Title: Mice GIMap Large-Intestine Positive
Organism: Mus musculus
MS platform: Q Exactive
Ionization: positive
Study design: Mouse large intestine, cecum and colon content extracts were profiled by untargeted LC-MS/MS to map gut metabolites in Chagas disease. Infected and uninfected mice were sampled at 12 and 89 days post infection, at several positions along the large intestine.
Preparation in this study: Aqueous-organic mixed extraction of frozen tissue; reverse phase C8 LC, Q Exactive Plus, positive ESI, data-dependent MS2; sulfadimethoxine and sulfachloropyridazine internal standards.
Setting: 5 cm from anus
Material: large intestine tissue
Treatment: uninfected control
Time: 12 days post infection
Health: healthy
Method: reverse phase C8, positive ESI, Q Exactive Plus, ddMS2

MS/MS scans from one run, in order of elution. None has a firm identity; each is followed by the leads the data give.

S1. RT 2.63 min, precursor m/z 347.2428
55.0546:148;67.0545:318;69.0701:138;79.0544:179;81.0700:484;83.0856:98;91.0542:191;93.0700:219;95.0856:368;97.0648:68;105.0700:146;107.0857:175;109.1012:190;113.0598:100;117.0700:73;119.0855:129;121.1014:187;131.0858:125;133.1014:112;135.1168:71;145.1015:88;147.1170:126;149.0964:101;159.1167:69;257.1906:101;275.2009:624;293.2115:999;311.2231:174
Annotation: C18H35O6+; most likely C18H34O6 as [M+H]+. No structure assigned.
Structure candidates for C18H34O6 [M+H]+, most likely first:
0.30 Phloionic acid, O=C(O)CCCCCCCC(O)C(O)CCCCCCCC(=O)O
0.70 not listed
Assigned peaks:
55.0546 C4H7+
67.0545 C5H7+
69.0701 C5H9+
79.0544 C6H7+
81.0700 C6H9+
83.0856 C6H11+
91.0542 C7H7+
93.0700 C7H9+
95.0856 C7H11+
97.0648 C6H9O+
105.0700 C8H9+
107.0857 C8H11+
109.1012 C8H13+
113.0598 C6H9O2+
117.0700 C9H9+
119.0855 C9H11+
121.1014 C9H13+
131.0858 C10H11+
133.1014 C10H13+
135.1168 C10H15+
145.1015 C11H13+
147.1170 C11H15+
149.0964 C10H13O+
159.1167 C12H15+
257.1906 C18H25O+
275.2009 C18H27O2+
293.2115 C18H29O3+

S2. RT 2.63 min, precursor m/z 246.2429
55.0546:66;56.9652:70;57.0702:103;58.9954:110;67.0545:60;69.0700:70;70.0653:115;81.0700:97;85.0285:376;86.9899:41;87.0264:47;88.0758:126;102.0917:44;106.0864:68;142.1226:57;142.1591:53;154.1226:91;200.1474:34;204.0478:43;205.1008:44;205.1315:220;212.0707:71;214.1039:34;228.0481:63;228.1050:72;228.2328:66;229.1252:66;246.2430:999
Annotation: Ion formula C14H32NO2+; adduct and structure open.

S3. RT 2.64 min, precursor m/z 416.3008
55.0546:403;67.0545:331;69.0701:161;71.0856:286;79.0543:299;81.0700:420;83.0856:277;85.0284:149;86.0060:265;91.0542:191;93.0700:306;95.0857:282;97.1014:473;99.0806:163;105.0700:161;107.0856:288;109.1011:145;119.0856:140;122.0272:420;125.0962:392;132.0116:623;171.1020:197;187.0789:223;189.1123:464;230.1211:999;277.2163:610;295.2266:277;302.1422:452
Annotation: Ion formula probably C22H42NO6+. A better scan would help confirm this.
Assigned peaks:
55.0546 C4H7+
67.0545 C5H7+
69.0701 C5H9+
71.0856 C5H11+
79.0543 C6H7+
81.0700 C6H9+
83.0856 C6H11+
85.0284 C4H5O2+
91.0542 C7H7+
93.0700 C7H9+
95.0857 C7H11+
97.1014 C7H13+
99.0806 C6H11O+
105.0700 C8H9+
107.0856 C8H11+
109.1011 C8H13+
119.0856 C9H11+
125.0962 C8H13O+
171.1020 C9H15O3+
189.1123 C9H17O4+
295.2266 C18H31O3+

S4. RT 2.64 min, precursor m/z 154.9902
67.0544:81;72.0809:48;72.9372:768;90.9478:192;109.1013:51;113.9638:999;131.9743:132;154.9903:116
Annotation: Likely inorganic or metal-containing ion.

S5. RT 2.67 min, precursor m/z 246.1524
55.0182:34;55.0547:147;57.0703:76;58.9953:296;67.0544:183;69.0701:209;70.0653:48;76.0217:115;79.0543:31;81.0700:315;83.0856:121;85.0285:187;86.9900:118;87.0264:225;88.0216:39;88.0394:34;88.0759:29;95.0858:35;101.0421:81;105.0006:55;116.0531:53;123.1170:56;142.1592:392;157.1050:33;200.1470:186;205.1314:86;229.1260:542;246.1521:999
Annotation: Tentatively 2-octyl-1,3-thiazolidine-4-carboxylic acid, CCCCCCCCC1NC(C(=O)O)CS1 (C12H23NO2S, [M+H]+).
Structure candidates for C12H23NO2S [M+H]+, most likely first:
0.69 2-octyl-1,3-thiazolidine-4-carboxylic acid, CCCCCCCCC1NC(C(=O)O)CS1
0.31 not listed
Assigned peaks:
55.0182 C3H3O+
55.0547 C4H7+
57.0703 C4H9+
58.9953 C2H3S+
67.0544 C5H7+
69.0701 C5H9+
70.0653 C4H8N+
76.0217 C2H6NS+
79.0543 C6H7+
81.0700 C6H9+
83.0856 C6H11+
85.0285 C4H5O2+
86.9900 C3H3OS+
87.0264 C4H7S+
88.0216 C3H6NS+
88.0394 C3H6NO2+
88.0759 C4H10NO+
95.0858 C7H11+
101.0421 C5H9S+
105.0006 C3H5O2S+
116.0531 C5H10NS+
123.1170 C9H15+
142.1592 C9H20N+
157.1050 C9H17S+
200.1470 C11H22NS+
229.1260 C12H21O2S+
246.1521 C12H24NO2S+ (precursor)

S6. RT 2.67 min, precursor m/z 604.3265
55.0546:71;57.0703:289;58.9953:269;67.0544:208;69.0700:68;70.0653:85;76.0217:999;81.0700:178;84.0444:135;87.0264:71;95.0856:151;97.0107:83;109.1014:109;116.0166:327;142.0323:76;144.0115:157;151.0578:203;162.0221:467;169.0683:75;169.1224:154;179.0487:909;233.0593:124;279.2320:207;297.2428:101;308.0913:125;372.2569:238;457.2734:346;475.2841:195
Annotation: C28H50N3O9S+; most likely C28H49N3O9S as [M+H]+. No structure assigned. Class: Carboxylic acids and derivatives.
Assigned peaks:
55.0546 C4H7+
57.0703 C4H9+
58.9953 C2H3S+
67.0544 C5H7+
69.0700 C5H9+
70.0653 C4H8N+
76.0217 C2H6NS+
81.0700 C6H9+
84.0444 C4H6NO+
87.0264 C4H7S+
95.0856 C7H11+
97.0107 C5H5S+
109.1014 C8H13+
116.0166 C4H6NOS+
142.0323 C6H8NOS+
144.0115 C5H6NO2S+
151.0578 C9H11S+
162.0221 C5H8NO3S+
169.0683 C9H13OS+
169.1224 C10H17O2+
279.2320 C18H31O2+
297.2428 C18H33O3+
372.2569 C20H38NO3S+
457.2734 C23H41N2O5S+
475.2841 C23H43N2O6S+

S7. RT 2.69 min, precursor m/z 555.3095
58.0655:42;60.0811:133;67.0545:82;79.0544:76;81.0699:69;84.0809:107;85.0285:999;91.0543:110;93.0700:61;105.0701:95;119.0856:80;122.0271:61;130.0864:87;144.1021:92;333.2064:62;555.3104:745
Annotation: Candidate ion formulas, none certain: C28H47N2O7S+ (100% of fragment height). If C28H47N2O7S+: fragment formulas: 333.2064 C20H29O4+, 144.1021 C7H14NO2+, 130.0864 C6H12NO2+, 122.0271 C3H8NO2S+, 119.0856 C9H11+, 105.0701 C8H9+, 93.0700 C7H9+, 91.0543 C7H7+, 85.0285 C4H5O2+, 84.0809 C5H10N+, 81.0699 C6H9+, 79.0544 C6H7+, 67.0545 C5H7+, 60.0811 C3H10N+, 58.0655 C3H8N+.

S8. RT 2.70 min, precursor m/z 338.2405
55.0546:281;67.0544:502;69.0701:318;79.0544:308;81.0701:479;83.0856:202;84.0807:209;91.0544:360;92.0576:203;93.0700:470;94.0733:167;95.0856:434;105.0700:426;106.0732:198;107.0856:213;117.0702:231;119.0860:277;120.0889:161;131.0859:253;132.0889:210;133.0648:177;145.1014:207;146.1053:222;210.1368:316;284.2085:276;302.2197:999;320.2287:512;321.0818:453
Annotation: Mass differences fit 2 H2O to 302.2197, 3 H2O to 284.2085. Small ions: 131.0859 C10H11+, 119.0860 C9H11+, 117.0702 C9H9+, 107.0856 C8H11+, 105.0700 C8H9+, 95.0856 C7H11+, 93.0700 C7H9+, 91.0544 C7H7+, 84.0807 C5H10N+, 83.0856 C6H11+, 81.0701 C6H9+, 79.0544 C6H7+, 69.0701 C5H9+, 67.0544 C5H7+, 55.0546 C4H7+. Commonly read as 91.0544 (benzyl or tropylium), 84.0807 (lysine or pipecolate immonium), though other structures fit.

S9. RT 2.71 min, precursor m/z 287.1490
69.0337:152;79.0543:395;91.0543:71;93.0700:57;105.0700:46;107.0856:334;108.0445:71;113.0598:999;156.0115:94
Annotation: C14H23O6+; most likely C14H22O6 as [M+H]+. No structure assigned.
Structure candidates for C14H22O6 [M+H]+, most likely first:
0.38 C=C(C)C(=O)OCCOCCOCCOC(=O)C(=C)C
0.62 not listed
Assigned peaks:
69.0337 C4H5O+
79.0543 C6H7+
91.0543 C7H7+
93.0700 C7H9+
105.0700 C8H9+
107.0856 C8H11+
113.0598 C6H9O2+

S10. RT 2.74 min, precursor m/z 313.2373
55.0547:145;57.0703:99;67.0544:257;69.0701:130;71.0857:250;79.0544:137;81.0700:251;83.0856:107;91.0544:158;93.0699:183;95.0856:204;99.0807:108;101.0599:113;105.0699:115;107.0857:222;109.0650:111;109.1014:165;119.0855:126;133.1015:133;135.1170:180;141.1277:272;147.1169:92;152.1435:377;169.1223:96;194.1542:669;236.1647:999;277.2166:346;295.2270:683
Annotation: Ion formula C18H33O4+; adduct and structure open.
Assigned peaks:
55.0547 C4H7+
57.0703 C4H9+
67.0544 C5H7+
69.0701 C5H9+
71.0857 C5H11+
79.0544 C6H7+
81.0700 C6H9+
83.0856 C6H11+
91.0544 C7H7+
93.0699 C7H9+
95.0856 C7H11+
99.0807 C6H11O+
101.0599 C5H9O2+
105.0699 C8H9+
107.0857 C8H11+
109.0650 C7H9O+
109.1014 C8H13+
119.0855 C9H11+
133.1015 C10H13+
135.1170 C10H15+
141.1277 C9H17O+
147.1169 C11H15+
169.1223 C10H17O2+
277.2166 C18H29O2+
295.2270 C18H31O3+

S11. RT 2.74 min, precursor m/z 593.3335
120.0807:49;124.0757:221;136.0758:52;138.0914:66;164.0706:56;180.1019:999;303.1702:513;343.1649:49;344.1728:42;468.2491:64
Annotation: [M+H]+ of C33H44N4O6, probably Urobilinogen, CCC1=C(C)C(Cc2[nH]c(Cc3[nH]c(CC4NC(=O)C(C)=C4CC)c(C)c3CCC(=O)O)c(CCC(=O)O)c2C)NC1=O.
Structure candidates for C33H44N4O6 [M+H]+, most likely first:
0.71 Urobilinogen, CCC1=C(C)C(Cc2[nH]c(Cc3[nH]c(CC4NC(=O)C(C)=C4CC)c(C)c3CCC(=O)O)c(CCC(=O)O)c2C)NC1=O
0.06 CCC1=C(C)C(Cc2[nH]c(Cc3[nH]c(CC4NC(=O)C(CC)=C4C)c(C)c3CCC(=O)O)c(CCC(=O)O)c2C)NC1=O
0.23 not listed
Assigned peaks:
120.0807 C8H10N+
124.0757 C7H10NO+
136.0758 C8H10NO+
138.0914 C8H12NO+
164.0706 C9H10NO2+
180.1019 C10H14NO2+
303.1702 C17H23N2O3+
343.1649 C19H23N2O4+
468.2491 C26H34N3O5+

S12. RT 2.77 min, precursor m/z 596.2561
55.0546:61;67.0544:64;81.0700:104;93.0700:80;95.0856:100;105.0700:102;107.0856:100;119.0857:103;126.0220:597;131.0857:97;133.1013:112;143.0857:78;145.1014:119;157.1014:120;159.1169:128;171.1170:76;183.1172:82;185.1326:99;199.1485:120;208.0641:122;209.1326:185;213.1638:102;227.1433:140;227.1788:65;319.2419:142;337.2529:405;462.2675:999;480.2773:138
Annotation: Ion formula probably C26H46NO10S2+.
Assigned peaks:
55.0546 C4H7+
67.0544 C5H7+
81.0700 C6H9+
93.0700 C7H9+
95.0856 C7H11+
105.0700 C8H9+
107.0856 C8H11+
119.0857 C9H11+
126.0220 C2H8NO3S+
131.0857 C10H11+
133.1013 C10H13+
143.0857 C11H11+
145.1014 C11H13+
157.1014 C12H13+
159.1169 C12H15+
171.1170 C13H15+
183.1172 C14H15+
185.1326 C14H17+
199.1485 C15H19+
208.0641 C7H14NO4S+
209.1326 C16H17+
213.1638 C16H21+
227.1433 C16H19O+
227.1788 C17H23+
319.2419 C24H31+
337.2529 C24H33O+

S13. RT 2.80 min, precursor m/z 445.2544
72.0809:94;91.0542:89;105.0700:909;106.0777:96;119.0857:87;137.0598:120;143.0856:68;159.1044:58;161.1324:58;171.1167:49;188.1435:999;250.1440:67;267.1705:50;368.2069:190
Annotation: Ion formula probably C24H38NaO6+. This ion alone may not settle the call. Some main peaks are unassigned, so the spectrum may be mixed.

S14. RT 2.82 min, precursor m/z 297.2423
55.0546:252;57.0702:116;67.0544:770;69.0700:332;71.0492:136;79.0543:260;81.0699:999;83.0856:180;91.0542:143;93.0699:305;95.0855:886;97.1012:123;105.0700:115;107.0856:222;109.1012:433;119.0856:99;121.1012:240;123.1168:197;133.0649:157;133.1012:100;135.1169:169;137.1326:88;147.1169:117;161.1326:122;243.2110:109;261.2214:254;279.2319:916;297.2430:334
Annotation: A weak lead: FA 18:1;O2, C18H34O4, [M+H-H2O]+.
Assigned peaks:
55.0546 C4H7+
57.0702 C4H9+
67.0544 C5H7+
69.0700 C5H9+
71.0492 C4H7O+
79.0543 C6H7+
81.0699 C6H9+
83.0856 C6H11+
91.0542 C7H7+
93.0699 C7H9+
95.0855 C7H11+
97.1012 C7H13+
105.0700 C8H9+
107.0856 C8H11+
109.1012 C8H13+
119.0856 C9H11+
121.1012 C9H13+
123.1168 C9H15+
133.0649 C9H9O+
133.1012 C10H13+
135.1169 C10H15+
137.1326 C10H17+
147.1169 C11H15+
161.1326 C12H17+
243.2110 C18H27+
261.2214 C18H29O+
279.2319 C18H31O2+
297.2430 C18H33O3+ (precursor)

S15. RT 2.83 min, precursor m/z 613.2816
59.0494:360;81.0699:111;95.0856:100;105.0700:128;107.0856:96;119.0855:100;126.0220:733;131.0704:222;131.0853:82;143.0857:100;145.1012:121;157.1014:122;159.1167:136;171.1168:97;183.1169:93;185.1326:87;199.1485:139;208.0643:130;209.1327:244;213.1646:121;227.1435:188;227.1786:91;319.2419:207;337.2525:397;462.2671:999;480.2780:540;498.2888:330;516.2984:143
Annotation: Ion formula C26H49N2O10S2+; adduct and structure open. Class: Steroids and steroid derivatives.
Assigned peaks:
59.0494 C3H7O+
81.0699 C6H9+
95.0856 C7H11+
105.0700 C8H9+
107.0856 C8H11+
119.0855 C9H11+
126.0220 C2H8NO3S+
131.0704 C6H11O3+
131.0853 C10H11+
143.0857 C11H11+
145.1012 C11H13+
157.1014 C12H13+
159.1167 C12H15+
171.1168 C13H15+
183.1169 C14H15+
185.1326 C14H17+
199.1485 C15H19+
208.0643 C7H14NO4S+
213.1646 C16H21+
227.1435 C16H19O+
227.1786 C17H23+
516.2984 C26H46NO7S+
